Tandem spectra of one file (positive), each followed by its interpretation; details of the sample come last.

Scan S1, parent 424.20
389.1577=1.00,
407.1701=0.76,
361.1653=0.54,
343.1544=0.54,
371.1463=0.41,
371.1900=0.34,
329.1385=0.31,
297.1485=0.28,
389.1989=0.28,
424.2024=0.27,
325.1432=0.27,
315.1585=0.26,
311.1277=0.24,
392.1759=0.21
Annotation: No annotation. Eluted at 6.1 min.

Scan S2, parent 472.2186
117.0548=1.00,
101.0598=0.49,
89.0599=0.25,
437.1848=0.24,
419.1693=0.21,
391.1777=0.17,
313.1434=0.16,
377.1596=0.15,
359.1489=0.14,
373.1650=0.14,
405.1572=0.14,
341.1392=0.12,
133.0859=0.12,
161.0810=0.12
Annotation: Small ions: 161.0810 C7H13O4+, 133.0859 C6H13O3+, 117.0548 C5H9O3+, 101.0598 C5H9O2+, 89.0599 C4H9O2+. Eluted at 6.1 min.

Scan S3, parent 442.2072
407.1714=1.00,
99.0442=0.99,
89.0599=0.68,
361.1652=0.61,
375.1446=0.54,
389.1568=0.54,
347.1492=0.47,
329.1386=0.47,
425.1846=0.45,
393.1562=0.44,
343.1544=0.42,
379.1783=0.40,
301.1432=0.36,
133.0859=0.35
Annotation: Small ions: 133.0859 C6H13O3+, 99.0442 C5H7O2+, 89.0599 C4H9O2+. Eluted at 6.1 min.

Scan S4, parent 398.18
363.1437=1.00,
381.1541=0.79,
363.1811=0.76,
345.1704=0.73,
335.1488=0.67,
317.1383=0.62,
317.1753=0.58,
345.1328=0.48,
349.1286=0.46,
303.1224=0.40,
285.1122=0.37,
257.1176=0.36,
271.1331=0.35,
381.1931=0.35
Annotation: No annotation. Eluted at 6.1 min.

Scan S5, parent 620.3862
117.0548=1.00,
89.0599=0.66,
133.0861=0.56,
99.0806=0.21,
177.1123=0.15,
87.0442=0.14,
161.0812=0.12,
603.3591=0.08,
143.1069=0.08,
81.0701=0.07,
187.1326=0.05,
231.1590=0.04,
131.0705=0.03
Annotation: Small ions: 161.0812 C7H13O4+, 143.1069 C8H15O2+, 133.0861 C6H13O3+, 117.0548 C5H9O3+, 99.0806 C6H11O+, 89.0599 C4H9O2+, 87.0442 C4H7O2+, 81.0701 C6H9+. Eluted at 6.1 min.

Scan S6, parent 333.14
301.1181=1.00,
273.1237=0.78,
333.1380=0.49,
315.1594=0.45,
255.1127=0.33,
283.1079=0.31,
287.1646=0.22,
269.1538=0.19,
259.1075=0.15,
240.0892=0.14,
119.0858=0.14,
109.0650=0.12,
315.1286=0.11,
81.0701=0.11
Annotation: Likely metal adduct ion. Confidence 0.58. Eluted at 6.1 min.

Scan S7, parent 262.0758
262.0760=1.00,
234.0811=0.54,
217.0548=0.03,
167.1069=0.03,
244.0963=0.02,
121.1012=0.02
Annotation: Small ions: 167.1069 C10H15O2+. Eluted at 6.2 min.

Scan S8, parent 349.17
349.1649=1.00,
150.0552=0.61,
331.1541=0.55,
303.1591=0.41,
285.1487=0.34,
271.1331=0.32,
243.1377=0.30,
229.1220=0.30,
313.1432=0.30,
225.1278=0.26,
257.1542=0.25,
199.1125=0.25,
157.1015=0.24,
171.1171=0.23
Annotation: Probably not a sample metabolite as such: calcium adduct ion, CaC15H32NO3Cl+. Confidence 0.53. Eluted at 6.2 min.

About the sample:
Source given for the study: environmental samples
MS platform: Q Exactive
Preparation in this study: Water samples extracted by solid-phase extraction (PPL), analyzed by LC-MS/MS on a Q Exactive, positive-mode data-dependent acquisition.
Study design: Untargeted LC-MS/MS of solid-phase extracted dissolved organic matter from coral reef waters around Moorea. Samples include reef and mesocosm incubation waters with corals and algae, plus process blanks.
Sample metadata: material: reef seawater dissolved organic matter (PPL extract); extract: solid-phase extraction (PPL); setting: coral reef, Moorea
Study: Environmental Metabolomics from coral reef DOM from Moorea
